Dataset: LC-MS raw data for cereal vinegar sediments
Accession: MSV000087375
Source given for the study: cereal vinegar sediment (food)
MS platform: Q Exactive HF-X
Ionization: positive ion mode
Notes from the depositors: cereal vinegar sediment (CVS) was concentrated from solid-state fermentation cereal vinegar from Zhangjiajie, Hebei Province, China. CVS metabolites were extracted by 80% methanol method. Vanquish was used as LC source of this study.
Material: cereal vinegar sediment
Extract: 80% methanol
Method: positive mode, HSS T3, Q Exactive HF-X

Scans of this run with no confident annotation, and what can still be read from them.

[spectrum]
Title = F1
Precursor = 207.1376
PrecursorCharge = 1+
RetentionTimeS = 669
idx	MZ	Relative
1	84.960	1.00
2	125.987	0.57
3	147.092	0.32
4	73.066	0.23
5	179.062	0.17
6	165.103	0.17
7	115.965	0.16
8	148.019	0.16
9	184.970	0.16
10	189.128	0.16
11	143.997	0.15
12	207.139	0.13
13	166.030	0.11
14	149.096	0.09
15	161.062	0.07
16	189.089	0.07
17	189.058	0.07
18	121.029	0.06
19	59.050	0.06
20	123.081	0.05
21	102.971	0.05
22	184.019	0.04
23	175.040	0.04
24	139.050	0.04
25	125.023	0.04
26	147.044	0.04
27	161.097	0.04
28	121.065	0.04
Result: Tentative composition C13H19O2+. Some main peaks are unassigned, so the spectrum may be mixed.

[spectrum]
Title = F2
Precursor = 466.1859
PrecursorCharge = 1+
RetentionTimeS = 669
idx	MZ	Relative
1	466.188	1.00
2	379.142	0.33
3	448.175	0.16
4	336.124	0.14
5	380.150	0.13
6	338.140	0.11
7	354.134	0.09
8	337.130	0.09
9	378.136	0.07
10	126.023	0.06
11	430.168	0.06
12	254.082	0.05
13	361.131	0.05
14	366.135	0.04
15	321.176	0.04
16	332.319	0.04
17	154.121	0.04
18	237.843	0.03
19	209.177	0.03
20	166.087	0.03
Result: Tentative composition C26H28NO7+.

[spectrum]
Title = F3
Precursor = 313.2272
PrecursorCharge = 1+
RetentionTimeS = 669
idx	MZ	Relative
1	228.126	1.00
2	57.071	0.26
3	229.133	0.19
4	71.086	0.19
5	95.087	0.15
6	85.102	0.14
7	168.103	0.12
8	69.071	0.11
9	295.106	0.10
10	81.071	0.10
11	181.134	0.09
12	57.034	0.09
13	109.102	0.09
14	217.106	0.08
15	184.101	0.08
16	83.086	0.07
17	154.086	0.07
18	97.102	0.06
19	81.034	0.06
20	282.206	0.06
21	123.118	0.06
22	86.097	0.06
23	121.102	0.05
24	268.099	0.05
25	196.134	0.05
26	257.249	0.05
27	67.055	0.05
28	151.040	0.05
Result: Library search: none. Formula candidates: C20H29N2O+, score 0.41. Small ions: 123.118 C9H15+, 121.102 C9H13+, 109.102 C8H13+, 97.102 C7H13+, 86.097 C5H12N+, 85.102 C6H13+, 83.086 C6H11+, 81.071 C6H9+, 81.034 C5H5O+, 69.071 C5H9+, 57.034 C3H5O+.

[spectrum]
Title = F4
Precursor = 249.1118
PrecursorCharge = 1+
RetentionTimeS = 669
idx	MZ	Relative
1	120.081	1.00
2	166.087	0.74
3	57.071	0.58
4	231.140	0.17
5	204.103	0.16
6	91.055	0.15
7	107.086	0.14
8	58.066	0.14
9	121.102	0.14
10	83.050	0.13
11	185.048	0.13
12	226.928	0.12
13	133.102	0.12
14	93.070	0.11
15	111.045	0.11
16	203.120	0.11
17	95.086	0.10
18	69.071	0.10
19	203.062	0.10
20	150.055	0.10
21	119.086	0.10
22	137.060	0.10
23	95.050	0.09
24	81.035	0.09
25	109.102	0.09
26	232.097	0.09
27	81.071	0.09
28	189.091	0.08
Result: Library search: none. Formula: undetermined. Small ions: 133.102 C10H13+, 121.102 C9H13+, 120.081 C8H10N+, 119.086 C9H11+, 111.045 C6H7O2+, 107.086 C8H11+, 95.086 C7H11+, 95.050 C6H7O+, 93.070 C7H9+, 91.055 C7H7+, 83.050 C5H7O+, 81.071 C6H9+. Possible markers: 120.081 (phenylalanine immonium), 91.055 (benzyl or tropylium).

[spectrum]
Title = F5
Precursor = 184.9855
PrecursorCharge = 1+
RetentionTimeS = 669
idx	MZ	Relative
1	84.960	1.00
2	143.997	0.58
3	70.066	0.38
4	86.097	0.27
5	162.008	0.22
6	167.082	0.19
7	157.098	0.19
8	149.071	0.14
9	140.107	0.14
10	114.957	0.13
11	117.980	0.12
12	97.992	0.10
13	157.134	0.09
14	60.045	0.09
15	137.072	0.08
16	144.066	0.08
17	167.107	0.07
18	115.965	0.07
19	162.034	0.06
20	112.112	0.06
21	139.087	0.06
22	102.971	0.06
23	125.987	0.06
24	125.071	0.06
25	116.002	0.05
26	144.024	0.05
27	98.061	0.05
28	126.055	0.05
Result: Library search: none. Formula: undetermined.

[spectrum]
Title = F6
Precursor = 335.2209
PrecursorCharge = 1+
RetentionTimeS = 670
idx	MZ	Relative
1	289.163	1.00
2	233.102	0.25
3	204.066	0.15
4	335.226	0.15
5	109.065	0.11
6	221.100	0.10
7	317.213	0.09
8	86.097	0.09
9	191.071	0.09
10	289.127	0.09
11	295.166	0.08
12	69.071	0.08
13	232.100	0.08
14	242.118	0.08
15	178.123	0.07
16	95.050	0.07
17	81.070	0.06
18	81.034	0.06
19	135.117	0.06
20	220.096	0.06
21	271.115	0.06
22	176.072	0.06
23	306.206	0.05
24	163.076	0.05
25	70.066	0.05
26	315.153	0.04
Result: Tentative composition C20H31O4+. Some main peaks are unassigned, so the spectrum may be mixed.

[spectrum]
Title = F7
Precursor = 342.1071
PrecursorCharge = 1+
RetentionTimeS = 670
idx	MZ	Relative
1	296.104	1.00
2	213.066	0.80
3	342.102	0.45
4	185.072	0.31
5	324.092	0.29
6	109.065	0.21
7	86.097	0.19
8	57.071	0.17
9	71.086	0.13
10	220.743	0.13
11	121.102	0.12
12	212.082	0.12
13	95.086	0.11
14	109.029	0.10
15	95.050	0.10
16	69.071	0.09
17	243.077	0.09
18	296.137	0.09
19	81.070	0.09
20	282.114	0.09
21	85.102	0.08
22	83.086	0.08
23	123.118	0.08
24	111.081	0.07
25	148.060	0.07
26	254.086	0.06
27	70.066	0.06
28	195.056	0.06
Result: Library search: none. Formula candidates: C17H16N3O5+, score 0.19. Losses from the precursor: CH2O2 to 296.104, C5H7NO3 to 213.066. Small ions: 123.118 C9H15+, 121.102 C9H13+, 111.081 C7H11O+, 109.065 C7H9O+, 109.029 C6H5O2+, 95.086 C7H11+, 95.050 C6H7O+, 86.097 C5H12N+, 85.102 C6H13+, 83.086 C6H11+, 81.070 C6H9+, 71.086 C5H11+, 70.066 C4H8N+, 69.071 C5H9+, 57.071 C4H9+. Possible markers: 86.097 (leucine or isoleucine immonium).

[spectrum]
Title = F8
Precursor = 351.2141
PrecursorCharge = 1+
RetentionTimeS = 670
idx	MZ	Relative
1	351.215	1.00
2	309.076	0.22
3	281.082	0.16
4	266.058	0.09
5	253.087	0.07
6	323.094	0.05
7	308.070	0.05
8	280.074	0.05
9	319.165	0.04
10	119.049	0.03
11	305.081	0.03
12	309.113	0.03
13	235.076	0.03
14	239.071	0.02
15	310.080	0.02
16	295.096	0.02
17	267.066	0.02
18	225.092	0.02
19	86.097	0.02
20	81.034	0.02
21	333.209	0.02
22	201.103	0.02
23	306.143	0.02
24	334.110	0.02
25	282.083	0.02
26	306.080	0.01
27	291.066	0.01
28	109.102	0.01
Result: Tentative composition C18H32NaO5+. The call may need more than this one scan.

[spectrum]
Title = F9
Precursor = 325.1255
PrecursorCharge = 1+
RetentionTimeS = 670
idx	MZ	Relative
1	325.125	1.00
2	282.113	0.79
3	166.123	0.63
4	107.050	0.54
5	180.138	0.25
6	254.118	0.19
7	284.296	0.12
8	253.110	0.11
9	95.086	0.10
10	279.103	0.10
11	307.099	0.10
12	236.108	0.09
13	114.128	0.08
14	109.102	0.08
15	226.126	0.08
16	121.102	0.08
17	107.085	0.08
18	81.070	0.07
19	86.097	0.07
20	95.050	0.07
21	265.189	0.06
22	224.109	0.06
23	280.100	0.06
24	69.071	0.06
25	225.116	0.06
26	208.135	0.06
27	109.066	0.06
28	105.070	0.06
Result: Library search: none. Formula: undetermined. Small ions: 121.102 C9H13+, 114.128 C7H16N+, 109.102 C8H13+, 109.066 C7H9O+, 107.085 C8H11+, 107.050 C7H7O+, 105.070 C8H9+, 95.086 C7H11+, 95.050 C6H7O+, 86.097 C5H12N+, 81.070 C6H9+, 69.071 C5H9+.

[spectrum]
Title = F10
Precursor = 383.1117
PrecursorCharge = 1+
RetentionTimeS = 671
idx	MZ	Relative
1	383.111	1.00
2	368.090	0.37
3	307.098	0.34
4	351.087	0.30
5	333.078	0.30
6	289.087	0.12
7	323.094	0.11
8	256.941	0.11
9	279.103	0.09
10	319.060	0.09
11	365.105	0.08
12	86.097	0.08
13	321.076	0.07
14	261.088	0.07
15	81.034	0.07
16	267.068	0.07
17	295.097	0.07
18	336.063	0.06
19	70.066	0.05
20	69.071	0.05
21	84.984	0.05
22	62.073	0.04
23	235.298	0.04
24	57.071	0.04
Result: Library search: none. Formula candidates: C16H20ClN4O5+, score 0.12. Losses from the precursor: CH4O to 351.087. Small ions: 86.097 C5H12N+, 81.034 C5H5O+, 70.066 C4H8N+, 69.071 C5H9+. Possible markers: 86.097 (leucine or isoleucine immonium).

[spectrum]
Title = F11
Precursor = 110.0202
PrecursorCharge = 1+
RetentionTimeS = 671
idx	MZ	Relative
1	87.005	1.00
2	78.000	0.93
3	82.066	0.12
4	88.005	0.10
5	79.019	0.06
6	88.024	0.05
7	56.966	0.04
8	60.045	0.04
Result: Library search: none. Formula: undetermined.

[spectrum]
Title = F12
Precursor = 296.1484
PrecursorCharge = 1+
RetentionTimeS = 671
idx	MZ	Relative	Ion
1	187.076	1.00	C12H11O2+ (C3H11NO3 lost)
2	152.107	0.32	C9H14NO+ (C6H8O4 lost)
3	273.102	0.22
4	250.146	0.16	C14H20NO3+ (CH2O2 lost)
5	86.097	0.15	C5H12N+
6	255.095	0.15
7	211.109	0.14
8	182.082	0.12	C9H12NO3+ (C6H10O2 lost)
9	251.108	0.12
10	193.098	0.11
11	195.114	0.11
12	151.087	0.11
13	165.103	0.07
14	278.222	0.07
15	157.065	0.06	C11H9O+ (C4H13NO4 lost)
16	72.081	0.06	C4H10N+
17	208.098	0.06	C11H14NO3+ (C4H8O2 lost)
18	164.071	0.06	C9H10NO2+ (C6H12O3 lost)
19	166.108	0.05	C6H16NO4+ (C9H6O lost)
20	268.098	0.05
21	69.071	0.04	C5H9+
22	291.112	0.04
23	184.099	0.04
24	278.143	0.04
25	180.102	0.04	C10H14NO2+ (C5H8O3 lost)
26	91.055	0.04	C7H7+
27	81.070	0.04	C6H9+
28	207.239	0.04
Result: Tentative composition C15H22NO5+. (p = 0.80)

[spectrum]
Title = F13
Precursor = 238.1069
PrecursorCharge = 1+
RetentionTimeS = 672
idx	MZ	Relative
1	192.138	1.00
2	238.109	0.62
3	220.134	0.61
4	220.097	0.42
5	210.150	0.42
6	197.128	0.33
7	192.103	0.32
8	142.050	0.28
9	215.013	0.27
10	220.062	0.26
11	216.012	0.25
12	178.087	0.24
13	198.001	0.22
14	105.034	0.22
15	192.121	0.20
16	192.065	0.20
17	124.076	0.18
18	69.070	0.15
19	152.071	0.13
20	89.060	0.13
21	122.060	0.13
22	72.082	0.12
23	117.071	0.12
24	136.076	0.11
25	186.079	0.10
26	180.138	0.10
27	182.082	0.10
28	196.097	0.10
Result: Tentative composition C12H16NO4+.

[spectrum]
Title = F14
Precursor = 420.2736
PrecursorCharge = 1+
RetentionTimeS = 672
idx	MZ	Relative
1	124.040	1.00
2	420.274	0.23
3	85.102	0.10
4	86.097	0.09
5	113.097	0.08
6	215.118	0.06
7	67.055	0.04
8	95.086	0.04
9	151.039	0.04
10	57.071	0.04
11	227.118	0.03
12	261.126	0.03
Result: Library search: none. Formula: undetermined. Small ions: 124.040 C6H6NO2+, 113.097 C7H13O+, 86.097 C5H12N+, 85.102 C6H13+.

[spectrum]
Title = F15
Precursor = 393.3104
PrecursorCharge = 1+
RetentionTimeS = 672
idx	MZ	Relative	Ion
1	393.312	1.00	C23H41N2O3+ precursor
2	375.301	0.22	C23H39N2O2+ (H2O lost)
3	155.011	0.05
4	81.034	0.05	C5H5O+
5	86.097	0.04	C5H12N+
6	349.108	0.04
7	335.092	0.03
8	309.115	0.03
9	347.092	0.03
10	377.105	0.03
11	72.081	0.03	C4H10N+
12	71.086	0.03	C5H11+
13	233.122	0.03
14	149.061	0.02	C9H9O2+
15	296.029	0.02
Result: Tentative composition C23H41N2O3+. (p = 0.75)

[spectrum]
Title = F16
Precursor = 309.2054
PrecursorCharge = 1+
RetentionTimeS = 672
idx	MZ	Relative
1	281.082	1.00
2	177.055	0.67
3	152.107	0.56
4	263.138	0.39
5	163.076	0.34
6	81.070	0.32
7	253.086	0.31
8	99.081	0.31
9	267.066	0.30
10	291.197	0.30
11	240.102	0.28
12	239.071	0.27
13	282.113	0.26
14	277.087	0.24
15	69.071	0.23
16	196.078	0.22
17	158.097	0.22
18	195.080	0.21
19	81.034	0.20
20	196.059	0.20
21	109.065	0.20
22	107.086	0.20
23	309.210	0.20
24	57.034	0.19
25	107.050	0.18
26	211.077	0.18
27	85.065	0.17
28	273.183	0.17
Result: Tentative composition C18H29O4+.

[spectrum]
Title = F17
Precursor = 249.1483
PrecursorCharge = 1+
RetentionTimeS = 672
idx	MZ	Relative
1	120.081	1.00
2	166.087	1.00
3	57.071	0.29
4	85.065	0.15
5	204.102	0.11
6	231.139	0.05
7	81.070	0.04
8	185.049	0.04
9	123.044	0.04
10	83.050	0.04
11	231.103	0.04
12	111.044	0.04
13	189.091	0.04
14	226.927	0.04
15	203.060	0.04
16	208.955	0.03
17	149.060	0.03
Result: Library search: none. Formula: undetermined. Small ions: 85.065 C5H9O+.

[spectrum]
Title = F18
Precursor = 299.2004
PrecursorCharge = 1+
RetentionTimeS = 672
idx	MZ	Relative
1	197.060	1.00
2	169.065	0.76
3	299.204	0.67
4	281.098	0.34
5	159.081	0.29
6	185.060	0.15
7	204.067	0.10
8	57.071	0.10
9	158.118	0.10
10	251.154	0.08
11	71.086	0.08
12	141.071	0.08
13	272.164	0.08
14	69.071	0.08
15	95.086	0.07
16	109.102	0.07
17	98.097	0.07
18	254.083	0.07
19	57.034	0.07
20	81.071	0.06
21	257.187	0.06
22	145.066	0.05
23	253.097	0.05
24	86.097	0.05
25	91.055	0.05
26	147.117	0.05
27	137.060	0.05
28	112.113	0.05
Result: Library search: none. Formula: undetermined. Small ions: 141.071 C11H9+, 109.102 C8H13+, 98.097 C6H12N+, 95.086 C7H11+, 86.097 C5H12N+, 81.071 C6H9+, 71.086 C5H11+, 57.071 C4H9+.

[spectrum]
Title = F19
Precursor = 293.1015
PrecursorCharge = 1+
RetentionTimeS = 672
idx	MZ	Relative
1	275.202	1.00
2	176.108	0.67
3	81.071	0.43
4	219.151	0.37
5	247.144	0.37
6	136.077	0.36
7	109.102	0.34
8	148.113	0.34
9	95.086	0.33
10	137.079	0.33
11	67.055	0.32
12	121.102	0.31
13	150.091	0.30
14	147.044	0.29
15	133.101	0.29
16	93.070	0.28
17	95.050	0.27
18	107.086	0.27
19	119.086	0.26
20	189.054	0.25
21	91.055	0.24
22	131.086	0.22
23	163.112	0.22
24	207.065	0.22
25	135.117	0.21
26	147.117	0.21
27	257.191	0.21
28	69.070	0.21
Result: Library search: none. Formula: undetermined. Losses from the precursor: C6H10O4 to 147.044. Small ions: 147.117 C11H15+, 136.077 C8H10NO+, 135.117 C10H15+, 133.101 C10H13+, 131.086 C10H11+, 121.102 C9H13+, 119.086 C9H11+, 109.102 C8H13+, 107.086 C8H11+, 95.086 C7H11+, 95.050 C6H7O+, 93.070 C7H9+, 91.055 C7H7+, 81.071 C6H9+, 69.070 C5H9+, 67.055 C5H7+. Possible markers: 136.077 (tyrosine immonium), 91.055 (benzyl or tropylium).
